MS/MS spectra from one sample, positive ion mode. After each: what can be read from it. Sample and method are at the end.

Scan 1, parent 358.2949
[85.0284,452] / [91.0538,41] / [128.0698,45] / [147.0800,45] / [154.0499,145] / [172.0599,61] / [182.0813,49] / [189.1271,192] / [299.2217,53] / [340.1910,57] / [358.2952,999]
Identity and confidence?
Ion formula probably C20H40NO4+. A better scan would help confirm this. Retention 8.8 min.
Fragment ions: m/z 85.0284 C4H5O2+; m/z 91.0538 C7H7+; m/z 128.0698 C6H10NO2+; m/z 147.0800 C10H11O+; m/z 189.1271 C13H17O+ (loss of C7H23NO3); m/z 299.2217 C17H31O4+ (loss of C3H9N); m/z 358.2952 C20H40NO4+ (precursor)

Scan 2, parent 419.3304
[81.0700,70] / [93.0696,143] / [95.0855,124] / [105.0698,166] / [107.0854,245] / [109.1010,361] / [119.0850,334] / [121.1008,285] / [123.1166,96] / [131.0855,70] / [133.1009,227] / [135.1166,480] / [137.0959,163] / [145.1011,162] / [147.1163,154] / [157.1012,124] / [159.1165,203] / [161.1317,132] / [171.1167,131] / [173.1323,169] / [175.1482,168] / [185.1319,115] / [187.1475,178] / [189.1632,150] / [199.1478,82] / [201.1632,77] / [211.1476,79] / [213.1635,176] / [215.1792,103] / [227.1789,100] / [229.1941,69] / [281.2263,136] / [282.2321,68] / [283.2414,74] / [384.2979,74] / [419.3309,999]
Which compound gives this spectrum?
Ion formula probably C30H43O+. Retention 8.8 min.
Fragment ions: m/z 81.0700 C6H9+; m/z 93.0696 C7H9+; m/z 95.0855 C7H11+; m/z 105.0698 C8H9+; m/z 107.0854 C8H11+; m/z 109.1010 C8H13+; m/z 119.0850 C9H11+; m/z 121.1008 C9H13+; m/z 123.1166 C9H15+; m/z 131.0855 C10H11+; m/z 133.1009 C10H13+; m/z 135.1166 C10H15+; m/z 137.0959 C9H13O+; m/z 145.1011 C11H13+; m/z 147.1163 C11H15+; m/z 157.1012 C12H13+; m/z 159.1165 C12H15+; m/z 161.1317 C12H17+; m/z 171.1167 C13H15+; m/z 173.1323 C13H17+; m/z 175.1482 C13H19+; m/z 185.1319 C14H17+; m/z 187.1475 C14H19+; m/z 189.1632 C14H21+; m/z 199.1478 C15H19+; m/z 201.1632 C15H21+; m/z 211.1476 C16H19+; m/z 213.1635 C16H21+; m/z 215.1792 C16H23+; m/z 227.1789 C17H23+ (loss of C13H20O); m/z 229.1941 C17H25+ (loss of C13H18O); m/z 281.2263 C21H29+ (loss of C9H14O); m/z 283.2414 C21H31+ (loss of C9H12O); m/z 419.3309 C30H43O+ (precursor)

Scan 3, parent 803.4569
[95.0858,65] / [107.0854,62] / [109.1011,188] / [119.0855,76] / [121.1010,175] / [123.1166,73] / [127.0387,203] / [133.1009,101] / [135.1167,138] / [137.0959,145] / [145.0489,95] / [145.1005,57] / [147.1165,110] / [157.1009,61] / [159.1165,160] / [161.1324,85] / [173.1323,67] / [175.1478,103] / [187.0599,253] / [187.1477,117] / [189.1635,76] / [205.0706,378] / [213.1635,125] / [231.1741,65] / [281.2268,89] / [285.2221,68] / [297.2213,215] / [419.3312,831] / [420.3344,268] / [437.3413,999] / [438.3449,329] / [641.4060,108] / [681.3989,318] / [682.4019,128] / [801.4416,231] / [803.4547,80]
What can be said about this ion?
Ion formula probably C44H67O13+. Retention 8.8 min.
Fragment ions: m/z 95.0858 C7H11+; m/z 107.0854 C8H11+; m/z 109.1011 C8H13+; m/z 119.0855 C9H11+; m/z 121.1010 C9H13+; m/z 123.1166 C9H15+; m/z 127.0387 C6H7O3+; m/z 133.1009 C10H13+; m/z 135.1167 C10H15+; m/z 137.0959 C9H13O+; m/z 145.0489 C6H9O4+; m/z 145.1005 C11H13+; m/z 147.1165 C11H15+; m/z 157.1009 C12H13+; m/z 159.1165 C12H15+; m/z 161.1324 C12H17+; m/z 173.1323 C13H17+; m/z 175.1478 C13H19+; m/z 187.0599 C8H11O5+; m/z 187.1477 C14H19+; m/z 189.1635 C14H21+; m/z 205.0706 C8H13O6+; m/z 213.1635 C16H21+; m/z 231.1741 C16H23O+; m/z 281.2268 C21H29+; m/z 285.2221 C20H29O+; m/z 297.2213 C21H29O+; m/z 419.3312 C30H43O+; m/z 437.3413 C30H45O2+; m/z 641.4060 C38H57O8+ (loss of C6H10O5); m/z 681.3989 C40H57O9+ (loss of C4H10O4); m/z 803.4547 C44H67O13+ (precursor)

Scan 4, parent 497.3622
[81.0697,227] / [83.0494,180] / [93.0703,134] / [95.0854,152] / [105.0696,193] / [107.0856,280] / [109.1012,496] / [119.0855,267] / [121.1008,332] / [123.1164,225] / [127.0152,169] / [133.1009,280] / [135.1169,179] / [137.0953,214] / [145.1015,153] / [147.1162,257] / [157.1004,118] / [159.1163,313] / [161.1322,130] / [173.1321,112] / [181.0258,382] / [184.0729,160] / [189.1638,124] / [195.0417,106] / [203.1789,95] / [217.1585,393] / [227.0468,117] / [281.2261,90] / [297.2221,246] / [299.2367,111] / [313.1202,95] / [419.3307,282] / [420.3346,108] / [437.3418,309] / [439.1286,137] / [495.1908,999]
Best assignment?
Ion formula C32H49O4+; adduct and structure open. Likely class: Prenol lipids. Retention 8.8 min.
Fragment ions: m/z 81.0697 C6H9+; m/z 83.0494 C5H7O+; m/z 93.0703 C7H9+; m/z 95.0854 C7H11+; m/z 105.0696 C8H9+; m/z 107.0856 C8H11+; m/z 109.1012 C8H13+; m/z 119.0855 C9H11+; m/z 121.1008 C9H13+; m/z 123.1164 C9H15+; m/z 133.1009 C10H13+; m/z 135.1169 C10H15+; m/z 137.0953 C9H13O+; m/z 145.1015 C11H13+; m/z 147.1162 C11H15+; m/z 157.1004 C12H13+; m/z 159.1163 C12H15+; m/z 161.1322 C12H17+; m/z 173.1321 C13H17+; m/z 184.0729 C9H12O4+•; m/z 189.1638 C14H21+; m/z 203.1789 C15H23+; m/z 217.1585 C15H21O+; m/z 281.2261 C21H29+; m/z 297.2221 C21H29O+; m/z 299.2367 C21H31O+ (loss of C11H18O3); m/z 419.3307 C30H43O+ (loss of C2H6O3); m/z 437.3418 C30H45O2+ (loss of C2H4O2)

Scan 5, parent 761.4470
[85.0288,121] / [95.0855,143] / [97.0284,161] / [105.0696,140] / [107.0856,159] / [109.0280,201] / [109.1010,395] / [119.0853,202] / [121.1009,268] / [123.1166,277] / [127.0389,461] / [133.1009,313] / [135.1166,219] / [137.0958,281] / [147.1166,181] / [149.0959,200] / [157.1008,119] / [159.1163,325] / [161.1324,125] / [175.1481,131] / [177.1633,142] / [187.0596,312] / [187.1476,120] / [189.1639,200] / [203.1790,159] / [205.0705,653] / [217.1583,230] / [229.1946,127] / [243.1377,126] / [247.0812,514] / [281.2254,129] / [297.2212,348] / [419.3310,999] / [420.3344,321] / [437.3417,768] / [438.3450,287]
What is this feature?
C42H65O12+; most likely C42H64O12 as [M+H]+. No structure assigned. Retention 8.8 min.
Fragment ions: m/z 85.0288 C4H5O2+; m/z 95.0855 C7H11+; m/z 97.0284 C5H5O2+; m/z 105.0696 C8H9+; m/z 107.0856 C8H11+; m/z 109.0280 C6H5O2+; m/z 109.1010 C8H13+; m/z 119.0853 C9H11+; m/z 121.1009 C9H13+; m/z 123.1166 C9H15+; m/z 127.0389 C6H7O3+; m/z 133.1009 C10H13+; m/z 135.1166 C10H15+; m/z 137.0958 C9H13O+; m/z 147.1166 C11H15+; m/z 149.0959 C10H13O+; m/z 157.1008 C12H13+; m/z 159.1163 C12H15+; m/z 161.1324 C12H17+; m/z 175.1481 C13H19+; m/z 177.1633 C13H21+; m/z 187.0596 C8H11O5+; m/z 187.1476 C14H19+; m/z 189.1639 C14H21+; m/z 203.1790 C15H23+; m/z 205.0705 C8H13O6+; m/z 217.1583 C15H21O+; m/z 229.1946 C17H25+; m/z 243.1377 C16H19O2+; m/z 247.0812 C10H15O7+; m/z 281.2254 C21H29+; m/z 297.2212 C21H29O+; m/z 419.3310 C30H43O+; m/z 437.3417 C30H45O2+

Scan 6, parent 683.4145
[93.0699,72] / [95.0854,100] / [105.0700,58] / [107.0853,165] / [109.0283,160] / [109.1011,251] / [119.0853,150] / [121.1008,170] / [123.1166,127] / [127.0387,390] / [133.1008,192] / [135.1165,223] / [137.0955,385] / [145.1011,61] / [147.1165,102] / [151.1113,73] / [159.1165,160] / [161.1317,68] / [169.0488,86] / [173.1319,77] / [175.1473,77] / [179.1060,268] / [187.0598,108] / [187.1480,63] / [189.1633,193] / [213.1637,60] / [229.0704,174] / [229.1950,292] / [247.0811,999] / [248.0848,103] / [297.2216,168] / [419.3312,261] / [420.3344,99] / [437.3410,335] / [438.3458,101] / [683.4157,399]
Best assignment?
Ion formula probably C40H59O9+. Retention 8.9 min.
Fragment ions: m/z 93.0699 C7H9+; m/z 95.0854 C7H11+; m/z 105.0700 C8H9+; m/z 107.0853 C8H11+; m/z 109.0283 C6H5O2+; m/z 109.1011 C8H13+; m/z 119.0853 C9H11+; m/z 121.1008 C9H13+; m/z 123.1166 C9H15+; m/z 127.0387 C6H7O3+; m/z 133.1008 C10H13+; m/z 135.1165 C10H15+; m/z 137.0955 C9H13O+; m/z 145.1011 C11H13+; m/z 147.1165 C11H15+; m/z 151.1113 C10H15O+; m/z 159.1165 C12H15+; m/z 161.1317 C12H17+; m/z 169.0488 C8H9O4+; m/z 173.1319 C13H17+; m/z 175.1473 C13H19+; m/z 179.1060 C11H15O2+; m/z 187.0598 C8H11O5+; m/z 187.1480 C14H19+; m/z 189.1633 C14H21+; m/z 213.1637 C16H21+; m/z 229.0704 C10H13O6+; m/z 229.1950 C17H25+; m/z 247.0811 C10H15O7+; m/z 297.2216 C21H29O+; m/z 419.3312 C30H43O+; m/z 437.3410 C30H45O2+; m/z 683.4157 C40H59O9+ (precursor)

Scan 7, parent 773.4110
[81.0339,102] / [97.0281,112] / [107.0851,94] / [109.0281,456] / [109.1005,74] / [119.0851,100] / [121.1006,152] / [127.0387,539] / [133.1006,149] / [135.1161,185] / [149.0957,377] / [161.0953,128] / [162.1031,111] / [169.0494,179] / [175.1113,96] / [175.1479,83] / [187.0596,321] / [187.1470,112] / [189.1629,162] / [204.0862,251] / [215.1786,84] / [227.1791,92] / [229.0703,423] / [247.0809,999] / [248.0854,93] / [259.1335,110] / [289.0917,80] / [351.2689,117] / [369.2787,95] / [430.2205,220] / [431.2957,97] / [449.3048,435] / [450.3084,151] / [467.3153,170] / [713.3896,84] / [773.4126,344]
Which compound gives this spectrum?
Losses from the precursor: C12H20O10 to 449.3048. Low-mass fragments fit 135.1161 C10H15+, 133.1006 C10H13+, 121.1006 C9H13+, 119.0851 C9H11+, 109.1005 C8H13+, 107.0851 C8H11+, 81.0339 C5H5O+. Retention 9.1 min.

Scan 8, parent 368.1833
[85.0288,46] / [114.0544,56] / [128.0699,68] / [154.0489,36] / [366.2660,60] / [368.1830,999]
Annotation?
Ion formula probably C20H27NNaO4+. Retention 9.1 min.
Ranked candidates for C20H27NO4 [M+Na]+: OCCOc1ccc(C(Cc2ccccc2)N(CCO)CCO)cc1: 10%; none of these: 90%
Fragment ions: m/z 85.0288 C4H5O2+; m/z 114.0544 C5H8NO2+; m/z 128.0699 C6H10NO2+; m/z 154.0489 C7H8NO3+; m/z 368.1830 C20H27NNaO4+ (precursor)

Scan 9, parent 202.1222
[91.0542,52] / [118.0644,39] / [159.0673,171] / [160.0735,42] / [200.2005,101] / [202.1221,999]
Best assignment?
C13H16NO+; most likely C13H15NO as [M+H]+. No structure assigned. Retention 9.1 min.
Ranked candidates for C13H15NO [M+H]+: 2-butyl-4-phenyl-1,3-oxazole, CCCCc1nc(-c2ccccc2)co1: 5%; 2-butyl-1H-quinolin-4-one, CCCCc1cc(=O)c2ccccc2[nH]1: 4%; 2-(2-methylpropyl)-1H-quinolin-4-one, CC(C)Cc1cc(=O)c2ccccc2[nH]1: 4%; 2-(2-methylpropyl)-5-phenyl-1,3-oxazole, CC(C)Cc1ncc(-c2ccccc2)o1: 3%; none of these: 84%
Fragment ions: m/z 91.0542 C7H7+ (loss of C6H9NO); m/z 118.0644 C8H8N+ (loss of C5H8O); m/z 159.0673 C10H9NO+•; m/z 202.1221 C13H16NO+ (precursor)

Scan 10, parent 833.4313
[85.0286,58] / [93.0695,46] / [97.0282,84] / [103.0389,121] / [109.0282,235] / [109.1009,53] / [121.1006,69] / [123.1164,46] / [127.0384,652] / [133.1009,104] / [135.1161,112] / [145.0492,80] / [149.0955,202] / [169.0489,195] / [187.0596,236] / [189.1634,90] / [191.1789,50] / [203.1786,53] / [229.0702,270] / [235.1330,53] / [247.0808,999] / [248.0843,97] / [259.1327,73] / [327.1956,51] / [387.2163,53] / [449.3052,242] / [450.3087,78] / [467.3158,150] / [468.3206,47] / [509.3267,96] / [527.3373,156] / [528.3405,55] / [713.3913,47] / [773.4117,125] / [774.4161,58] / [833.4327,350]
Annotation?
C44H65O15+; most likely C44H64O15 as [M+H]+. No structure assigned. Retention 9.2 min.
Fragment ions: m/z 85.0286 C4H5O2+; m/z 93.0695 C7H9+; m/z 97.0282 C5H5O2+; m/z 103.0389 C4H7O3+; m/z 109.0282 C6H5O2+; m/z 109.1009 C8H13+; m/z 121.1006 C9H13+; m/z 123.1164 C9H15+; m/z 127.0384 C6H7O3+; m/z 133.1009 C10H13+; m/z 135.1161 C10H15+; m/z 145.0492 C6H9O4+; m/z 149.0955 C10H13O+; m/z 169.0489 C8H9O4+; m/z 187.0596 C8H11O5+; m/z 189.1634 C14H21+; m/z 191.1789 C14H23+; m/z 203.1786 C15H23+; m/z 229.0702 C10H13O6+; m/z 235.1330 C14H19O3+; m/z 247.0808 C10H15O7+; m/z 259.1327 C16H19O3+; m/z 327.1956 C21H27O3+; m/z 387.2163 C23H31O5+; m/z 449.3052 C30H41O3+; m/z 467.3158 C30H43O4+; m/z 509.3267 C32H45O5+; m/z 527.3373 C32H47O6+; m/z 713.3913 C40H57O11+ (loss of C4H8O4); m/z 773.4117 C42H61O13+ (loss of C2H4O2); m/z 833.4327 C44H65O15+ (precursor)

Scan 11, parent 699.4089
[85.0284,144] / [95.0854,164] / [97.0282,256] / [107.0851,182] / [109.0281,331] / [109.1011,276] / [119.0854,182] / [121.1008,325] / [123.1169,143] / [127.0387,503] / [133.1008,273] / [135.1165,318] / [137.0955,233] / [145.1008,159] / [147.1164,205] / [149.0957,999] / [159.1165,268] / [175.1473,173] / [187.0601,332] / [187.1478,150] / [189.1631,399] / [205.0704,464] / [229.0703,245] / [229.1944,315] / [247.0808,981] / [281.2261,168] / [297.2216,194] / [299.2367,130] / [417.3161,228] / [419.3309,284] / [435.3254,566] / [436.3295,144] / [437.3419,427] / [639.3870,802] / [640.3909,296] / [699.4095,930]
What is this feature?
Losses from the precursor: C2H4O2 to 639.3870. Candidate ion formulas, none certain: C40H59O10+ (96% of fragment height). The first would be C40H58O10 as [M+H]+. Under C40H59O10+: assigned ions: 639.3870 C38H55O8+, 437.3419 C30H45O2+, 435.3254 C30H43O2+, 419.3309 C30H43O+, 417.3161 C30H41O+, 299.2367 C21H31O+, 297.2216 C21H29O+, 281.2261 C21H29+, 247.0808 C10H15O7+, 229.1944 C17H25+, 229.0703 C10H13O6+, 205.0704 C8H13O6+, 189.1631 C14H21+, 187.1478 C14H19+, 187.0601 C8H11O5+, 175.1473 C13H19+, 159.1165 C12H15+, 149.0957 C10H13O+, 147.1164 C11H15+, 145.1008 C11H13+, 137.0955 C9H13O+, 135.1165 C10H15+, 133.1008 C10H13+, 127.0387 C6H7O3+, 123.1169 C9H15+, 121.1008 C9H13+, 119.0854 C9H11+, 109.1011 C8H13+, 109.0281 C6H5O2+, 107.0851 C8H11+, 97.0282 C5H5O2+, 95.0854 C7H11+, 85.0284 C4H5O2+. Retention 9.2 min.

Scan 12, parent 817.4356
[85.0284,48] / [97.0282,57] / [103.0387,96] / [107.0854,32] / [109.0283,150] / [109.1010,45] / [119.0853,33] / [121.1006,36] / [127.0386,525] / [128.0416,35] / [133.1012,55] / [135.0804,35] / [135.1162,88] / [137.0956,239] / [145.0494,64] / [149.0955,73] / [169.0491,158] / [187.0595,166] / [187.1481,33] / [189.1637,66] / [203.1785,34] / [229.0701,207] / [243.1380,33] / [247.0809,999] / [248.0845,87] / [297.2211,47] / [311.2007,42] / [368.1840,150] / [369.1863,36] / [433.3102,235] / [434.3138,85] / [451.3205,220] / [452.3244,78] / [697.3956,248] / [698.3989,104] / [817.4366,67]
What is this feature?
Ion formula probably C44H65O14+. Retention 9.2 min.
Fragment ions: m/z 85.0284 C4H5O2+; m/z 97.0282 C5H5O2+; m/z 103.0387 C4H7O3+; m/z 109.0283 C6H5O2+; m/z 109.1010 C8H13+; m/z 127.0386 C6H7O3+; m/z 133.1012 C10H13+; m/z 135.1162 C10H15+; m/z 137.0956 C9H13O+; m/z 145.0494 C6H9O4+; m/z 149.0955 C10H13O+; m/z 169.0491 C8H9O4+; m/z 187.0595 C8H11O5+; m/z 189.1637 C14H21+; m/z 229.0701 C10H13O6+; m/z 247.0809 C10H15O7+; m/z 297.2211 C21H29O+; m/z 311.2007 C21H27O2+; m/z 368.1840 C19H28O7+•; m/z 433.3102 C30H41O2+; m/z 451.3205 C30H43O3+; m/z 697.3956 C40H57O10+ (loss of C4H8O4); m/z 817.4366 C44H65O14+ (precursor)

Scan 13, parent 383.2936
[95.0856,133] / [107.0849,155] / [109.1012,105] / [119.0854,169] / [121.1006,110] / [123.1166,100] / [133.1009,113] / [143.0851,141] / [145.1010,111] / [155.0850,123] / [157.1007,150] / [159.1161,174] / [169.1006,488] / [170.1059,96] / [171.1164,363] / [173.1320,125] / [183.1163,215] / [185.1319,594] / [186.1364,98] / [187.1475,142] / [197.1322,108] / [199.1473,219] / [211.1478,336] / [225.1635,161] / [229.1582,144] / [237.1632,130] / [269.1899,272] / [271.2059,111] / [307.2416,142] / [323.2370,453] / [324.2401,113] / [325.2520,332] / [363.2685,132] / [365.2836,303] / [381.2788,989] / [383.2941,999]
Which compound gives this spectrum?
Ion formula C26H39O2+; adduct and structure open. Retention 9.3 min.
Fragment ions: m/z 95.0856 C7H11+; m/z 107.0849 C8H11+; m/z 109.1012 C8H13+; m/z 119.0854 C9H11+; m/z 121.1006 C9H13+; m/z 123.1166 C9H15+; m/z 133.1009 C10H13+; m/z 143.0851 C11H11+; m/z 145.1010 C11H13+; m/z 155.0850 C12H11+; m/z 157.1007 C12H13+; m/z 159.1161 C12H15+; m/z 169.1006 C13H13+; m/z 171.1164 C13H15+; m/z 173.1320 C13H17+; m/z 183.1163 C14H15+; m/z 185.1319 C14H17+ (loss of C12H22O2); m/z 187.1475 C14H19+ (loss of C12H20O2); m/z 197.1322 C15H17+ (loss of C11H22O2); m/z 199.1473 C15H19+ (loss of C11H20O2); m/z 211.1478 C16H19+ (loss of C10H20O2); m/z 225.1635 C17H21+ (loss of C9H18O2); m/z 229.1582 C16H21O+ (loss of C10H18O); m/z 237.1632 C18H21+ (loss of C8H18O2); m/z 269.1899 C19H25O+ (loss of C7H14O); m/z 271.2059 C19H27O+ (loss of C7H12O); m/z 307.2416 C23H31+ (loss of C3H8O2); m/z 323.2370 C23H31O+ (loss of C3H8O); m/z 325.2520 C23H33O+ (loss of C3H6O); m/z 365.2836 C26H37O+ (loss of H2O); m/z 383.2941 C26H39O2+ (precursor)

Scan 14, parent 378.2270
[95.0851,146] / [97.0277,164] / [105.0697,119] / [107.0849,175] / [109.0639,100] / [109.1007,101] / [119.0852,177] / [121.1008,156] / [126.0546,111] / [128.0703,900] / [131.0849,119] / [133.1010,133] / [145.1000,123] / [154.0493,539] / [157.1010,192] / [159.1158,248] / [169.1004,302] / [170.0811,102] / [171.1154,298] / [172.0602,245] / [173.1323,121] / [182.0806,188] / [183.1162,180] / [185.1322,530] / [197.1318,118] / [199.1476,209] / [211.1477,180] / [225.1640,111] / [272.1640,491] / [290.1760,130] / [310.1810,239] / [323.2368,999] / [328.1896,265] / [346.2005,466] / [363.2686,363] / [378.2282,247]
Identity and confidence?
C21H32NO5+; most likely C21H31NO5 as [M+H]+. No structure assigned. Retention 9.3 min.
Fragment ions: m/z 95.0851 C7H11+; m/z 97.0277 C5H5O2+; m/z 105.0697 C8H9+; m/z 107.0849 C8H11+; m/z 109.0639 C7H9O+; m/z 109.1007 C8H13+; m/z 119.0852 C9H11+; m/z 121.1008 C9H13+; m/z 126.0546 C6H8NO2+; m/z 128.0703 C6H10NO2+; m/z 131.0849 C10H11+; m/z 133.1010 C10H13+; m/z 154.0493 C7H8NO3+; m/z 157.1010 C12H13+; m/z 159.1158 C12H15+; m/z 169.1004 C13H13+; m/z 170.0811 C8H12NO3+; m/z 172.0602 C7H10NO4+; m/z 173.1323 C13H17+; m/z 182.0806 C9H12NO3+ (loss of C12H20O2); m/z 183.1162 C14H15+ (loss of C7H17NO5); m/z 185.1322 C14H17+ (loss of C7H15NO5); m/z 197.1318 C15H17+ (loss of C6H15NO5); m/z 199.1476 C15H19+ (loss of C6H13NO5); m/z 211.1477 C16H19+ (loss of C5H13NO5); m/z 225.1640 C17H21+ (loss of C4H11NO5); m/z 272.1640 C17H22NO2+ (loss of C4H10O3); m/z 290.1760 C17H24NO3+ (loss of C4H8O2); m/z 310.1810 C20H24NO2+ (loss of CH8O3); m/z 328.1896 C20H26NO3+ (loss of CH6O2); m/z 346.2005 C20H28NO4+ (loss of CH4O); m/z 378.2282 C21H32NO5+ (precursor)

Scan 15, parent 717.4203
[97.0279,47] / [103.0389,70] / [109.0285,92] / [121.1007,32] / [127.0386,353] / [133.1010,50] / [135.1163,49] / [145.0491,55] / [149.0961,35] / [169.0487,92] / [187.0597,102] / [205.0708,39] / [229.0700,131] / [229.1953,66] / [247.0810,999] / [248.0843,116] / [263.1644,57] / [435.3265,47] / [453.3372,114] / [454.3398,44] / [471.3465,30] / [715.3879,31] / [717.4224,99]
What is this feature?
C40H61O11+; most likely C40H60O11 as [M+H]+. No structure assigned. Retention 9.3 min.
Fragment ions: m/z 97.0279 C5H5O2+; m/z 103.0389 C4H7O3+; m/z 109.0285 C6H5O2+; m/z 127.0386 C6H7O3+; m/z 133.1010 C10H13+; m/z 135.1163 C10H15+; m/z 145.0491 C6H9O4+; m/z 169.0487 C8H9O4+; m/z 187.0597 C8H11O5+; m/z 229.0700 C10H13O6+; m/z 229.1953 C17H25+; m/z 247.0810 C10H15O7+; m/z 263.1644 C16H23O3+; m/z 435.3265 C30H43O2+; m/z 453.3372 C30H45O3+; m/z 717.4224 C40H61O11+ (precursor)

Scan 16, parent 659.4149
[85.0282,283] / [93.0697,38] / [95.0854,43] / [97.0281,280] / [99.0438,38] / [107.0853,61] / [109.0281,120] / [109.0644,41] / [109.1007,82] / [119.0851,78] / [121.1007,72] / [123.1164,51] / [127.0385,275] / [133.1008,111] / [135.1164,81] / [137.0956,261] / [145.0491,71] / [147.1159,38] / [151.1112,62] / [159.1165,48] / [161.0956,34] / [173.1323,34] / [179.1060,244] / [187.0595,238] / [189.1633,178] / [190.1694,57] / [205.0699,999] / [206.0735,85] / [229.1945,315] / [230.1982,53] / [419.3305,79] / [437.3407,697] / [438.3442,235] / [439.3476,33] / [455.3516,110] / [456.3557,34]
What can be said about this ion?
C38H59O9+; most likely C38H58O9 as [M+H]+. No structure assigned. Retention 9.4 min.
Fragment ions: m/z 85.0282 C4H5O2+; m/z 95.0854 C7H11+; m/z 97.0281 C5H5O2+; m/z 107.0853 C8H11+; m/z 109.0281 C6H5O2+; m/z 109.0644 C7H9O+; m/z 109.1007 C8H13+; m/z 119.0851 C9H11+; m/z 121.1007 C9H13+; m/z 123.1164 C9H15+; m/z 127.0385 C6H7O3+; m/z 133.1008 C10H13+; m/z 135.1164 C10H15+; m/z 137.0956 C9H13O+; m/z 145.0491 C6H9O4+; m/z 151.1112 C10H15O+; m/z 159.1165 C12H15+; m/z 179.1060 C11H15O2+; m/z 187.0595 C8H11O5+; m/z 189.1633 C14H21+; m/z 205.0699 C8H13O6+; m/z 229.1945 C17H25+; m/z 419.3305 C30H43O+; m/z 437.3407 C30H45O2+; m/z 455.3516 C30H47O3+

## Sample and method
Sample origin: Melophlus (sponge)
Extract: dichloromethane-methanol (1:1)
Material: frozen sponge tissue
Method: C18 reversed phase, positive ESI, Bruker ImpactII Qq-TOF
Setting: Guam
Data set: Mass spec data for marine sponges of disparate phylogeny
